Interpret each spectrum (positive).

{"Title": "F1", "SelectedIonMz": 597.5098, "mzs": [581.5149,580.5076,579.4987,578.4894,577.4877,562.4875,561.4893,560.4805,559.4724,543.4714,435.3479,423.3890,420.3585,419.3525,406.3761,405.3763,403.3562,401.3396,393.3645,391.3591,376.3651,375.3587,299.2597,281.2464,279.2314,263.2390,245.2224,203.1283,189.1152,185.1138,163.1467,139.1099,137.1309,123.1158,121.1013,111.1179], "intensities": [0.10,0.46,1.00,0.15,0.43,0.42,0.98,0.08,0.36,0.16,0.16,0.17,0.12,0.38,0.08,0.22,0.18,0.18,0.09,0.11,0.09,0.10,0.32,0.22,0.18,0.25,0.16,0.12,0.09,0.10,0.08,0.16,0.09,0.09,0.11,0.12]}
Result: Mass differences fit H2O to 579.4987, 2 H2O to 561.4893. C36H69O6+; most likely C36H68O6 as [M+H]+. No structure assigned. Estimated probability 0.70. RT 353 s.

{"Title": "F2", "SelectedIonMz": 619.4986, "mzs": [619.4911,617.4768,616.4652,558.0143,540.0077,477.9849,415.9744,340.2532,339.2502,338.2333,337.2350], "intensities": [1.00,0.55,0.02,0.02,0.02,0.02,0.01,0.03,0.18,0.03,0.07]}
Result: Ion formula probably C36H68NaO6+. Another ion of the same compound would help confirm this. RT 353 s.

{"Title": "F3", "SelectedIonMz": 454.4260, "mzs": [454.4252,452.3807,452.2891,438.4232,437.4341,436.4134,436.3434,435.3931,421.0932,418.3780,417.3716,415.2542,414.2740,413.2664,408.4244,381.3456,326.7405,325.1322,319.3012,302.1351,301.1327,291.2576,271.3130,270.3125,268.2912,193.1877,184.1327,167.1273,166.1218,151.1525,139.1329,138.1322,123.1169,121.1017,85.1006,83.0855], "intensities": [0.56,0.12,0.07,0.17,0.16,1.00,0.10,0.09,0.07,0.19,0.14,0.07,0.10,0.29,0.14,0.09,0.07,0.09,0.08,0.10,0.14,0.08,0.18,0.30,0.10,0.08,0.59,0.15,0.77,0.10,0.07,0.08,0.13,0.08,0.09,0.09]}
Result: Mass differences fit H2O to 436.4134. Peaks explained: 436.4134 C28H54NO2+, 270.3125 C18H40N+, 184.1327 C10H18NO2+, 166.1218 C10H16NO+. Ion formula probably C28H56NO3+. Estimated probability 0.83. RT 353 s.

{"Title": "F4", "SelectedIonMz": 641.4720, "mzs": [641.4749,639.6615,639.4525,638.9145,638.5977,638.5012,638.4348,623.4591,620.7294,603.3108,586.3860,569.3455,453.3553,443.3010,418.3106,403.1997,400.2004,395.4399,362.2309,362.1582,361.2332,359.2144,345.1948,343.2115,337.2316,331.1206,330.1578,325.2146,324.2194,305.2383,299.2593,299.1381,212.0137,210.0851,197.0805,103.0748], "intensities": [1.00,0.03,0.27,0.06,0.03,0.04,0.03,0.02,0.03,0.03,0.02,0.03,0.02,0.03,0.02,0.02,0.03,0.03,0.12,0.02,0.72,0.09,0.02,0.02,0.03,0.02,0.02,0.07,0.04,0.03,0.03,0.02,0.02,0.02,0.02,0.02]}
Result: Ion formula probably C40H65O6+. This scan alone may not settle the call. Estimated probability 0.65. RT 355 s.

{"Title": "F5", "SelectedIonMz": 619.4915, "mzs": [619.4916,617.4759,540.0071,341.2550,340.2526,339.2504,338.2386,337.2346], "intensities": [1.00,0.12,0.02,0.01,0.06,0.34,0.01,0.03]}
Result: Ion formula probably C36H68NaO6+. Another ion of the same compound would help confirm this. Estimated probability 0.76. RT 356 s.

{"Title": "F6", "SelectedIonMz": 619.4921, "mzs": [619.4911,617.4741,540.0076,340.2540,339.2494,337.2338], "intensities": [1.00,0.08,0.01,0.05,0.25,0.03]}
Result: Ion formula probably C36H68NaO6+. Another ion of the same compound would help confirm this. Estimated probability 0.75. RT 357 s.

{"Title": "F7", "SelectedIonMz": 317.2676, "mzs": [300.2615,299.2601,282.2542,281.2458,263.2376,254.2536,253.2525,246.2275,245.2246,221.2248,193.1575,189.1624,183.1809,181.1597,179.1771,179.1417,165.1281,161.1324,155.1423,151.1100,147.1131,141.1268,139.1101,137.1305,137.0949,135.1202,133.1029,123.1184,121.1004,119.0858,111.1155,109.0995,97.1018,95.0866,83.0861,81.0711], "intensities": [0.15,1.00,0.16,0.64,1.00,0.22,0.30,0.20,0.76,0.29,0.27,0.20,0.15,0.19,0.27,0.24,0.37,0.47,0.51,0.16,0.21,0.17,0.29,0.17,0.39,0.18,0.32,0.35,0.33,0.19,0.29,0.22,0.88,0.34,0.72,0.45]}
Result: Mass differences fit 2 H2O to 281.2458, 3 H2O to 263.2376, CH2O2 + H2O to 253.2525. Tentatively 9,10-Dihydroxystearic acid, CCCCCCCCC(O)C(O)CCCCCCCC(=O)O or a related isomer (C18H36O4, [M+H]+). This scan alone may not settle the call. Estimated probability 0.54. RT 357 s.
Ranked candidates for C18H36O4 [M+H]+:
9,10-Dihydroxystearic acid, CCCCCCCCC(O)C(O)CCCCCCCC(=O)O 37%
9,18-dihydroxyoctadecanoic acid, O=C(O)CCCCCCCC(O)CCCCCCCCCO 6%
not listed 57%

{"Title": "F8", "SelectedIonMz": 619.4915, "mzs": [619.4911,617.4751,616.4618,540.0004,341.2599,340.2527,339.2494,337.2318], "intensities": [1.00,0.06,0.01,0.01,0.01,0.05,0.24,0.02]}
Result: Ion formula probably C36H68NaO6+. Another ion of the same compound would help confirm this. Estimated probability 0.73. RT 358 s.

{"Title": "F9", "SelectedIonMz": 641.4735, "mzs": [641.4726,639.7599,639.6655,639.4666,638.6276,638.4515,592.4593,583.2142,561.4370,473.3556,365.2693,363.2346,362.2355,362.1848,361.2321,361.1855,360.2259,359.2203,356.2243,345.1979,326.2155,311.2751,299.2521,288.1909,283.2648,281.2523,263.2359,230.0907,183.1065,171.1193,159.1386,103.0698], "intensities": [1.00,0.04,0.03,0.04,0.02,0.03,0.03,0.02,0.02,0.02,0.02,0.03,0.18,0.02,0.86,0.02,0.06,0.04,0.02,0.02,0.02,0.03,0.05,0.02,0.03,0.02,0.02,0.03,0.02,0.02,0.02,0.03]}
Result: Ion formula probably C40H65O6+. This scan alone may not settle the call. Much of the strong signal is not assigned to this ion. RT 358 s.

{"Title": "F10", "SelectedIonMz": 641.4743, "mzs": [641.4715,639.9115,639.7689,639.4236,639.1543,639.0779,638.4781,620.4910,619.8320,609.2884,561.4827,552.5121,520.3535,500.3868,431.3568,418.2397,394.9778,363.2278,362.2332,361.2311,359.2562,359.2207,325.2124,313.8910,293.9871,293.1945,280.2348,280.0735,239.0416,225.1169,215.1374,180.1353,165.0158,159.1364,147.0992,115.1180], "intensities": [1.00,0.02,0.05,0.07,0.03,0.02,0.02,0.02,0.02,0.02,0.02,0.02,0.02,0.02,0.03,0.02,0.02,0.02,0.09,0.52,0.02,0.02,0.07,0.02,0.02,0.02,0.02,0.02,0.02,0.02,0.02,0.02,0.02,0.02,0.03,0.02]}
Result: Ion formula probably C40H65O6+. This scan alone may not settle the call. RT 359 s.

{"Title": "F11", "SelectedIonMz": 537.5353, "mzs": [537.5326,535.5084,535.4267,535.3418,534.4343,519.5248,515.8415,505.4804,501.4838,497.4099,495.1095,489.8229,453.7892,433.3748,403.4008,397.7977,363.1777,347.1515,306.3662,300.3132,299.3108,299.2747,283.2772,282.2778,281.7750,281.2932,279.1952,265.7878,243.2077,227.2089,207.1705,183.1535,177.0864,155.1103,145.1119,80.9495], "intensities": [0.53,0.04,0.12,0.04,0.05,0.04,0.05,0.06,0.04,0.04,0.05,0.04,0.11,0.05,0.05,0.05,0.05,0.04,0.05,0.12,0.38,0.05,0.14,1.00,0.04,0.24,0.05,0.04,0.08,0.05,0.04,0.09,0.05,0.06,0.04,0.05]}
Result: Fragments: 283.2772 C17H35N2O+, 282.2778 C18H36NO+, 281.2932 C18H37N2+, 243.2077 C13H27N2O2+. Ion formula probably C34H69N2O2+. Likely class: Fatty Acyls. Estimated probability 0.64. RT 360 s.
Ranked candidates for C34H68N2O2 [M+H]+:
N-[2-(hexadecanoylamino)ethyl]hexadecanamide, CCCCCCCCCCCCCCCC(=O)NCCNC(=O)CCCCCCCCCCCCCCC 39%
not listed 61%

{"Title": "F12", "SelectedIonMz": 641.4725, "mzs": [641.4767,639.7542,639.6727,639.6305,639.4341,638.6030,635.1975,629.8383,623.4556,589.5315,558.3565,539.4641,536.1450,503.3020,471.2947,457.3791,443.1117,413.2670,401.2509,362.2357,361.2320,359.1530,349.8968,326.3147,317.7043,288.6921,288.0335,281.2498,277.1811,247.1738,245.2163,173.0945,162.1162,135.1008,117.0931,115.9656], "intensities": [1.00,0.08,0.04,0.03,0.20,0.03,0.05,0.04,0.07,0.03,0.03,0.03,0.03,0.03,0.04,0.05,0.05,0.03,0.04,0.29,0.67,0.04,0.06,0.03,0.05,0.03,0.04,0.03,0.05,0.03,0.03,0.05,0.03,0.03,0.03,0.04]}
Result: Ion formula probably C40H65O6+. This scan alone may not settle the call. Much of the strong signal is not assigned to this ion. RT 361 s.

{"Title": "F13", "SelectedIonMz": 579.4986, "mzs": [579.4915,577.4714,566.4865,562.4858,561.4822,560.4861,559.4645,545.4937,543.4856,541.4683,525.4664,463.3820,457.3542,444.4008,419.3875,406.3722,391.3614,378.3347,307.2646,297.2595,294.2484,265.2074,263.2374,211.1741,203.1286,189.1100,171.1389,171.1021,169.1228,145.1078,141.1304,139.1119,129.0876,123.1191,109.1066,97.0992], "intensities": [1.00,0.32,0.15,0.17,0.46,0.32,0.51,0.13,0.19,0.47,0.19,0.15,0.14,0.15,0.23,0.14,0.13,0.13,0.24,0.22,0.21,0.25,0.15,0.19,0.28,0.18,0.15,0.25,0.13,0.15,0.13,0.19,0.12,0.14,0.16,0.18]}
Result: Mass differences fit 3 H2O to 525.4664. Ion formula probably C36H67O5+. RT 361 s.

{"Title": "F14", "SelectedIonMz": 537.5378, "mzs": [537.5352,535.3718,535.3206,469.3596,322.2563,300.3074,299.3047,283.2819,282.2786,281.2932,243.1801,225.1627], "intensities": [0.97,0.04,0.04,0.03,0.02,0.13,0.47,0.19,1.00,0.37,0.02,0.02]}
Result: Tentatively N-[2-(hexadecanoylamino)ethyl]hexadecanamide, CCCCCCCCCCCCCCCC(=O)NCCNC(=O)CCCCCCCCCCCCCCC or a related isomer (C34H68N2O2, [M+H]+). Likely class: Fatty Acyls. This scan alone may not settle the call. Estimated probability 0.63. RT 362 s.
Ranked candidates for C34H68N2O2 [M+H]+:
N-[2-(hexadecanoylamino)ethyl]hexadecanamide, CCCCCCCCCCCCCCCC(=O)NCCNC(=O)CCCCCCCCCCCCCCC 63%
not listed 37%

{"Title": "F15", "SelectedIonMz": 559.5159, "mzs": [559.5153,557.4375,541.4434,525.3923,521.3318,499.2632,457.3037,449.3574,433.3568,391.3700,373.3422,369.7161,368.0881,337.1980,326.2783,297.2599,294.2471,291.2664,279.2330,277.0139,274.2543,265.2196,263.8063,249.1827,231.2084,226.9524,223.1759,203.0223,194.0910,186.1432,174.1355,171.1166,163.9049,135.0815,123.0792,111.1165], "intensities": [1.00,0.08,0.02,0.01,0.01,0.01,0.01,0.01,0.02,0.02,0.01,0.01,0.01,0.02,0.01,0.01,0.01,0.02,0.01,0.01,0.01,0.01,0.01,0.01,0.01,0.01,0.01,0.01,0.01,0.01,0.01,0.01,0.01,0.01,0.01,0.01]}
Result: Ion formula probably C34H68N2NaO2+. Another ion of the same compound would help confirm this. RT 363 s.

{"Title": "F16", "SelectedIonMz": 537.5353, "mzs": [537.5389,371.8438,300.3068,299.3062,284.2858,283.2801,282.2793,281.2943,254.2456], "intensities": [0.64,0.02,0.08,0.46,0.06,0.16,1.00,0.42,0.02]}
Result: Tentatively N-[2-(hexadecanoylamino)ethyl]hexadecanamide, CCCCCCCCCCCCCCCC(=O)NCCNC(=O)CCCCCCCCCCCCCCC or a related isomer (C34H68N2O2, [M+H]+). Likely class: Fatty Acyls. This scan alone may not settle the call. Estimated probability 0.63. RT 363 s.
Ranked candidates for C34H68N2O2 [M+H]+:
N-[2-(hexadecanoylamino)ethyl]hexadecanamide, CCCCCCCCCCCCCCCC(=O)NCCNC(=O)CCCCCCCCCCCCCCC 63%
not listed 37%

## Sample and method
Sample origin: Homo sapiens
Mass spectrometer: maXis
Preparation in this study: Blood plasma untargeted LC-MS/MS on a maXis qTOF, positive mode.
Sample: treatment: probe drugs (omeprazole, dextromethorphan, caffeine, midazolam); method: LC-MS/MS positive mode maXis; time: 000 min after dosing; material: blood plasma; clinical group: before antibiotics
Title: INN - Drug Metabolism Blood
MassIVE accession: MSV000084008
